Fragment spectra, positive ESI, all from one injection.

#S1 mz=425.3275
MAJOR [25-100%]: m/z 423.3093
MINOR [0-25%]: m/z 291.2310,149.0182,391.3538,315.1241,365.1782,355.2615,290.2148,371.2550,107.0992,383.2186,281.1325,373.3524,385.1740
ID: Candidate ion formulas, none certain: C25H45O5+ (35% of fragment height). Elutes at 28.6 min.

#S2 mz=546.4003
MAJOR [25-100%]: m/z 529.3722 [C29H53O8+],403.2311 [C20H35O8+],291.2301 [C19H31O2+],530.3730,546.3975 [precursor]
MINOR [0-25%]: m/z 133.0845,335.2570,121.0631,404.2339,292.2339,315.1798 [C16H27O6+],531.3759,359.2029 [C18H31O7+],336.2593
ID: Likely formula C29H52O8 ([M+NH4]+, ion C29H56NO8+). Confidence 0.89. Elutes at 25.8 min.
Ranked candidates for C29H52O8 [M+NH4]+: CCCCCCC(C)(C)c1ccc(OCCOCCOCCOCCOCCOCCOCCO)cc1, p=0.08; CCCCCCCCCc1ccc(OCCOCCOCCOCCOCCOCCOCCO)cc1, p=0.05; other, p=0.87

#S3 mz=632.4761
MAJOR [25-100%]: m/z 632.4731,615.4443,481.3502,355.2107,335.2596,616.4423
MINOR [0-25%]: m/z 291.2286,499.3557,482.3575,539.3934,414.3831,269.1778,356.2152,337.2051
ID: Neutral losses: NH3 to 615.4443. Elutes at 28.7 min.

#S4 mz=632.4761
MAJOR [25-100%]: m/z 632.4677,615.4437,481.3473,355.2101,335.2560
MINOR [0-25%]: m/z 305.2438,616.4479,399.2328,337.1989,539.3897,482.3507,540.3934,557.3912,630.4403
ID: Ion formula probably C34H66NO9+. Elutes at 28.6 min.

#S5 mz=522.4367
MAJOR [25-100%]: m/z 145.1208 [C8H17O2+]
MINOR [0-25%]: m/z 288.0832,520.1748,270.0746,130.1560,505.3900,289.2337,298.3515,483.3427,300.0732,404.1284,146.1310,330.1262,290.2357
ID: Ion formula probably C28H60NO7+. A better scan would help confirm this. Confidence 0.72. Elutes at 29.5 min.

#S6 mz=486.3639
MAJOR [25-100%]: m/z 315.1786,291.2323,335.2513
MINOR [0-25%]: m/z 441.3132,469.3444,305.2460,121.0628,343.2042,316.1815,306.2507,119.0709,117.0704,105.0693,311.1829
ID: Fragments with one fitting formula: 105.0693 C8H9+. Elutes at 28.0 min.

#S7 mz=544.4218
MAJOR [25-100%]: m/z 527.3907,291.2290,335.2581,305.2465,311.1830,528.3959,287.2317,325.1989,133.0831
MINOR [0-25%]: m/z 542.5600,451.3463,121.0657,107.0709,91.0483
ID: Ion formula probably C30H58NO7+. Some main peaks are unassigned, so the spectrum may be mixed. Elutes at 29.3 min.

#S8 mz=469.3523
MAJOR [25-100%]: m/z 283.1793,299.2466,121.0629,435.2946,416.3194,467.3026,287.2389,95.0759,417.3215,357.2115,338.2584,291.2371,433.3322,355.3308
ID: Unassigned. Elutes at 28.5 min.

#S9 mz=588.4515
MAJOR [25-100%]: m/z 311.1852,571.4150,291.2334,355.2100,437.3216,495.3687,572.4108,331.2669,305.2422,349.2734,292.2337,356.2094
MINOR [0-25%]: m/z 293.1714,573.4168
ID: Ion formula probably C32H62NO8+. Elutes at 28.8 min.

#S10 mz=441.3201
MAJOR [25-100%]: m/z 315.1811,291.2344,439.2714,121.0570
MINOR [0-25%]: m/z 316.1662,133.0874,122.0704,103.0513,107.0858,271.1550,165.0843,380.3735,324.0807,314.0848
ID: Fragments with one fitting formula: 122.0704 C6H8N3+, 107.0858 C8H11+. Elutes at 26.0 min.

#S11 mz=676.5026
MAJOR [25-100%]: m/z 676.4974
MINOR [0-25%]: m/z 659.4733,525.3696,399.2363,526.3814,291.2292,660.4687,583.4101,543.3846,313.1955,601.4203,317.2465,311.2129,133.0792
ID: Ion formula probably C36H70NO10+. Elutes at 28.5 min.

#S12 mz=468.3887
MAJOR [25-100%]: m/z 451.3605 [C24H51O7+],283.1752 [C12H27O7+]
MINOR [0-25%]: m/z 452.3671,133.0846,301.2718,407.3335 [C22H47O6+],299.2575,284.1768,363.3097,302.2748,453.3670
ID: Tentatively Hexaethylene glycol monododecyl ether, CCCCCCCCCCCCOCCOCCOCCOCCOCCOCCO or a related isomer (C24H50O7, [M+NH4]+). Likely class: Organooxygen compounds. Confidence 0.68. Elutes at 27.3 min.
Ranked candidates for C24H50O7 [M+NH4]+: Hexaethylene glycol monododecyl ether, CCCCCCCCCCCCOCCOCCOCCOCCOCCOCCO, p=0.68; other, p=0.32

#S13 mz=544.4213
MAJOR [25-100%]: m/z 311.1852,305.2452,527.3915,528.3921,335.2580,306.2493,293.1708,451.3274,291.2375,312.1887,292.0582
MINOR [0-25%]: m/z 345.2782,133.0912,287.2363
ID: Ion formula probably C30H58NO7+. A better scan would help confirm this. Some main peaks are unassigned, so the spectrum may be mixed. Elutes at 29.0 min.

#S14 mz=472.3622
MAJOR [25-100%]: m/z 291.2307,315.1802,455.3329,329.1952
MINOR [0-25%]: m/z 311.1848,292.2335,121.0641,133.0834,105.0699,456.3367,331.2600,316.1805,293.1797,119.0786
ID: Likely formula C26H46O6 ([M+NH4]+, ion C26H50NO6+). Some main peaks are unassigned, so the spectrum may be mixed. Elutes at 27.1 min.

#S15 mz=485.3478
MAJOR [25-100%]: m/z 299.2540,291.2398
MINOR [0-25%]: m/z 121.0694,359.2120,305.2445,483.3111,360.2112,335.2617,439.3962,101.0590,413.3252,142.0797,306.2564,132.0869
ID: The ion is C27H49O7+. This ion alone may not settle the call. Some main peaks are unassigned, so the spectrum may be mixed. Elutes at 25.8 min.

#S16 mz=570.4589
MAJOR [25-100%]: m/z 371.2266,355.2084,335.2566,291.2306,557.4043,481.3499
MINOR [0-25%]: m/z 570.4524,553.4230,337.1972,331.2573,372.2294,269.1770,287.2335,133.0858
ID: Fragments with one fitting formula: 133.0858 C6H13O3+. Elutes at 28.2 min.

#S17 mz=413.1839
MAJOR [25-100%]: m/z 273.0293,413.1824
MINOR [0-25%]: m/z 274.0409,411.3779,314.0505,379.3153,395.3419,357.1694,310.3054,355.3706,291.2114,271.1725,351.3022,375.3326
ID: Ion formula probably C22H31NaO4P+. This ion alone may not settle the call. Elutes at 29.5 min.

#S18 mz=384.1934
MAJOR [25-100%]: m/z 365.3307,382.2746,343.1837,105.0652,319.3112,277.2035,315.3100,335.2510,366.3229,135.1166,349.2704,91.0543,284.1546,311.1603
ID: Fragments with one fitting formula: 135.1166 C10H15+, 105.0652 C3H9N2O2+, 91.0543 C7H7+. Elutes at 28.9 min.

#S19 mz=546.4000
MAJOR [25-100%]: m/z 529.3713 [C29H53O8+],403.2304 [C20H35O8+],291.2296 [C19H31O2+],530.3741,546.3962 [precursor]
MINOR [0-25%]: m/z 335.2569,133.0852,404.2326,121.0640 [C8H9O+],315.1797 [C16H27O6+],292.2342,359.2043 [C18H31O7+],531.3738,336.2602
ID: Likely formula C29H52O8 ([M+NH4]+, ion C29H56NO8+). Confidence 0.89. Elutes at 25.7 min.
Ranked candidates for C29H52O8 [M+NH4]+: CCCCCCC(C)(C)c1ccc(OCCOCCOCCOCCOCCOCCOCCO)cc1, p=0.08; CCCCCCCCCc1ccc(OCCOCCOCCOCCOCCOCCOCCO)cc1, p=0.05; other, p=0.87

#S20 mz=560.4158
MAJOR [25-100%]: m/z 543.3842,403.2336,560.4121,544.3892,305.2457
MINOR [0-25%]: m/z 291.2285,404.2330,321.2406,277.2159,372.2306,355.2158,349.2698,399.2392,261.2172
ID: Ion formula probably C30H58NO8+. A better scan would help confirm this. Elutes at 26.6 min.

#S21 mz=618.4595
MAJOR [25-100%]: m/z 618.4547 [precursor],601.4279 [C33H61O9+],291.2290 [C19H31O2+],525.3757 [C30H53O7+],399.2349,602.4324
MINOR [0-25%]: m/z 526.3797,335.2574 [C21H35O3+],121.0643 [C8H9O+],292.2341,313.2006 [C17H29O5+],400.2387,317.2495,485.3427 [C27H49O7+]
ID: Likely formula C33H60O9 ([M+NH4]+, ion C33H64NO9+). Confidence 0.82. Elutes at 27.8 min.

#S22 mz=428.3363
MAJOR [25-100%]: m/z 285.1696 [C15H25O5+],291.2289,121.0635 [C8H9O+],411.3085 [C24H43O5+],271.1527 [C14H23O5+],335.2558 [C21H35O3+]
MINOR [0-25%]: m/z 105.0678,91.0492,133.0817,103.0518,292.2359,286.1725,287.2320,119.0815
ID: Likely formula C24H42O5 ([M+NH4]+, ion C24H46NO5+). Confidence 0.82. Elutes at 27.2 min.

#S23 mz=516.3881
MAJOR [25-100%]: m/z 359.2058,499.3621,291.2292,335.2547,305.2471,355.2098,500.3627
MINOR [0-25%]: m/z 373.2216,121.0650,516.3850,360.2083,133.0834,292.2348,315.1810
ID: Likely formula C28H50O7 ([M+NH4]+, ion C28H54NO7+). Elutes at 27.0 min.

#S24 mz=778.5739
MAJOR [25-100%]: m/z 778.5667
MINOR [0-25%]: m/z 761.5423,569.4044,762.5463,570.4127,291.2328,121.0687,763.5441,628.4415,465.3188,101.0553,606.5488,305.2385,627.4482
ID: Neutral losses: NH3 to 761.5423. Elutes at 29.3 min.

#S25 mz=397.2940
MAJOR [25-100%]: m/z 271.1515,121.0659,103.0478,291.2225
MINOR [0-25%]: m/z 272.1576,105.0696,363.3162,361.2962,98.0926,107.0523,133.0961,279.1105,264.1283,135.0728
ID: Fragments with one fitting formula: 133.0961 C5H13N2O2+, 105.0696 C8H9+. Elutes at 26.0 min.

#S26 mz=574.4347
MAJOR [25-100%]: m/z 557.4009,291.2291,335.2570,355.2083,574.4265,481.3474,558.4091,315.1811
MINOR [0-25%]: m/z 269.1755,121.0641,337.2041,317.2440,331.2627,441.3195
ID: Ion formula probably C31H60NO8+. Elutes at 28.0 min.

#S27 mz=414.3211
MAJOR [25-100%]: m/z 271.1535 [C14H23O5+]
MINOR [0-25%]: m/z 121.0628,272.1578,397.2935 [C23H41O5+],291.2279,133.0833,103.0530 [C8H7+],91.0484,165.0892,105.0688,292.2305,122.0668,273.1620
ID: Tentatively CCCCCCC(C)(C)c1ccc(OCCOCCOCCOCCO)cc1 or a related isomer (C23H40O5, [M+NH4]+). Confidence 0.51. Elutes at 26.0 min.
Ranked candidates for C23H40O5 [M+NH4]+: CCCCCCC(C)(C)c1ccc(OCCOCCOCCOCCO)cc1, p=0.41; other, p=0.59

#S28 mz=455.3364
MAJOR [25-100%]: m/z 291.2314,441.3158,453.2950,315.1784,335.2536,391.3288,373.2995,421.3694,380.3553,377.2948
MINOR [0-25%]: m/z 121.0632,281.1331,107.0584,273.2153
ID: Ion formula probably C26H47O6+. This ion alone may not settle the call. Some main peaks are unassigned, so the spectrum may be mixed. Elutes at 27.1 min.

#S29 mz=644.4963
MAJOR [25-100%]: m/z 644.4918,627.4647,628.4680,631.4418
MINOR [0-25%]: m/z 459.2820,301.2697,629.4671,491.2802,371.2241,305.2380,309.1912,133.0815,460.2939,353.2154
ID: Likely formula C32H66O11 ([M+NH4]+, ion C32H70NO11+). Elutes at 26.8 min.

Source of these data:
Organism or sample type: Microbacteriaceae
MS platform: micrOTOF-Q II
Medium: A1 liquid medium
Setting: marine, Antarctica
Material: bacterial culture extract
Extract: ethyl acetate
Insecticidal activity class: C
Method: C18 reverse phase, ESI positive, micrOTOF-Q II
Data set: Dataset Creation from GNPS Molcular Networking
